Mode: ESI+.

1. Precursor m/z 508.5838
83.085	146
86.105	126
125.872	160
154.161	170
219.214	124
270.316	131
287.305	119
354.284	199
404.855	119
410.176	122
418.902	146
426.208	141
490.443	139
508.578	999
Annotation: Tentative composition C35H74N+. This scan alone may not settle the call. Some main peaks are unassigned, so the spectrum may be mixed. RT 633 s.

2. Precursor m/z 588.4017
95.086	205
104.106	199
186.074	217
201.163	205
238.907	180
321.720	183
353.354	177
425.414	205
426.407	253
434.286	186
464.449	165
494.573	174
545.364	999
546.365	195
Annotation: Tentative composition C29H60NNaO7P+. This ion alone may not settle the call. RT 606 s.

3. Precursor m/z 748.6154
137.135	76
165.166	90
184.074	999	C12H10NO+
185.075	111
186.073	76
252.275	93
275.930	85
575.512	92	C34H72O4P+
577.522	143
578.523	110	C33H73NO4P+
604.535	84	C35H75NO4P+
605.553	235	C39H73O4+
606.559	88	C35H77NO4P+
746.588	75
Annotation: Tentatively the lipid PC O-34:0 (C42H86NO7P, [M+H]+). This scan alone may not settle the call. Estimated probability 0.66. RT 487 s.

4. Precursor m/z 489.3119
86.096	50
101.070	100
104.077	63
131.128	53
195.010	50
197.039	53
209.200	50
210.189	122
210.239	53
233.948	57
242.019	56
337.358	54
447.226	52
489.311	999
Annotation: By mass alone: 131.128 C5H15N4+, 101.070 C4H9N2O+, 86.096 C5H12N+. No confident formula. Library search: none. RT 536 s.

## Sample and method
Source given for the study: Homo sapiens
Acquired on: maXis
Preparation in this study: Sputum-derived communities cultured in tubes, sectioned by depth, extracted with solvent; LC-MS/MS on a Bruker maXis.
Material: sputum culture section
Data set: 3D WinCF Tubes
Repository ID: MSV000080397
